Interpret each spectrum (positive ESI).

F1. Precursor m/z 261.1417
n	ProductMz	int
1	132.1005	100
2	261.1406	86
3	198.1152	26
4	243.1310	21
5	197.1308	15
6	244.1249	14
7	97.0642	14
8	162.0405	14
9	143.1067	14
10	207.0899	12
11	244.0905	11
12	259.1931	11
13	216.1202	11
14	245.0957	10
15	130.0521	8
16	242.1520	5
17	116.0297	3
C11H21N2O5+; most likely C11H20N2O5 as [M+H]+. No structure assigned. This scan alone may not settle the call. tR 48 s.
Chance of each structure for C11H20N2O5 [M+H]+: gamma-Glutamylleucine, CC(C)CC(NC(=O)CCC(N)C(=O)O)C(=O)O, p=0.14; 6-[[(4S)-4-amino-4-carboxybutanoyl]amino]hexanoic acid, NC(CCC(=O)NCCCCCC(=O)O)C(=O)O, p=0.05; gamma-Glu-Ile, CCC(C)C(NC(=O)CCC(N)C(=O)O)C(=O)O, p=0.05; not listed, p=0.76
Annotated peaks: m/z 97.0642 C6H9O+ loss of C5H12N2O4; m/z 132.1005 C6H14NO2+ loss of C5H7NO3; m/z 143.1067 C8H15O2+ loss of C3H6N2O3; m/z 216.1202 C10H18NO4+ loss of CH3NO; m/z 243.1310 C11H19N2O4+ loss of H2O; m/z 261.1406 C11H21N2O5+ (precursor)

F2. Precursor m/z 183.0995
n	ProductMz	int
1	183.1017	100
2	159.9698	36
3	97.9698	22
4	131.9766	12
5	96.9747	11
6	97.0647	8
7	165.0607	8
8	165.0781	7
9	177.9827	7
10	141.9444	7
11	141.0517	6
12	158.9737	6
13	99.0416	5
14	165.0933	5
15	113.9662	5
Reads as inorganic or metal-containing ion. This scan alone may not settle the call. tR 48 s.

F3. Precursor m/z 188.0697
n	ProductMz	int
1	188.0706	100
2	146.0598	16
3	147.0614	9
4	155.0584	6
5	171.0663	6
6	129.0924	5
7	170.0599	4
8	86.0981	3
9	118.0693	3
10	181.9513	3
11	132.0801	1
The ion is C11H10NO2+. tR 51 s.

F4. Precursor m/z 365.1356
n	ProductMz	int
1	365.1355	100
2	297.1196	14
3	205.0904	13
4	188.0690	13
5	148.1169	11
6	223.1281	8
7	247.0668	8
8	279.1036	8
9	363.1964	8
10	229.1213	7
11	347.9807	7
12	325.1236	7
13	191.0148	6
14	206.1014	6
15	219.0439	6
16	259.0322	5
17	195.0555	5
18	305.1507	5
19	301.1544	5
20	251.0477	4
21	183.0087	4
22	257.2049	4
Tentative composition C20H22NaO5+. Another ion of the same compound would help confirm this. tR 52 s.

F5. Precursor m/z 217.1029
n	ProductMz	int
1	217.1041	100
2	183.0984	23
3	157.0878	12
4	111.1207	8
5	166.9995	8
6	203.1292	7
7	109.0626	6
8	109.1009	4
Tentative composition C6H13N6O3+. This scan alone may not settle the call. tR 54 s.

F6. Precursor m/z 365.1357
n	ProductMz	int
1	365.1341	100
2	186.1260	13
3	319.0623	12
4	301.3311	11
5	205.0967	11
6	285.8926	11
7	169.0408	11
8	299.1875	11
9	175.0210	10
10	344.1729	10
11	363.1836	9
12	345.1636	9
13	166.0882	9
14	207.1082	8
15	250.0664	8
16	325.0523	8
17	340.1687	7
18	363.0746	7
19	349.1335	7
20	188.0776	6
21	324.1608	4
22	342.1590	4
Tentative composition C20H22NaO5+. Another ion of the same compound would help confirm this. tR 55 s.

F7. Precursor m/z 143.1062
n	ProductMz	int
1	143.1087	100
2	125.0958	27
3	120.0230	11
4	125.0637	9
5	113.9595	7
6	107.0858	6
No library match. No confident formula. Mass differences fit H2O to 125.0958, 2 H2O to 107.0858. tR 56 s.

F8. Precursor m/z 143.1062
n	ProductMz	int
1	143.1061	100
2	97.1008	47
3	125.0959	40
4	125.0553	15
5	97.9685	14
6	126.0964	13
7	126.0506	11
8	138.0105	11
The ion is C8H15O2+. This scan alone may not settle the call. tR 56 s.
Chance of each structure for C8H14O2 [M+H]+: 4,4-diethyl-3-methyloxetan-2-one, CCC1(CC)OC(=O)C1C, p=0.11; CCCC1CCCC(=O)O1, p=0.07; 3,4-diethyl-4-methyloxetan-2-one, CCC1C(=O)OC1(C)CC, p=0.05; gamma-Octanolactone, CCCCC1CCC(=O)O1, p=0.03; not listed, p=0.74
Annotated peaks: m/z 97.1008 C7H13+ loss of CH2O2; m/z 125.0959 C8H13O+ loss of H2O; m/z 143.1061 C8H15O2+ (precursor)

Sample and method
Species: Homo sapiens
Mass spectrometer: maXis
Preparation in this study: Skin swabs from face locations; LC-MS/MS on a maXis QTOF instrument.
Time: day 1, 8 hours after first use
Treatment: Colgate facial cleanser
Material: facial skin swab
Dataset: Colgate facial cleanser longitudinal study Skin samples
Tags: Facial cleanser, skin, temporal
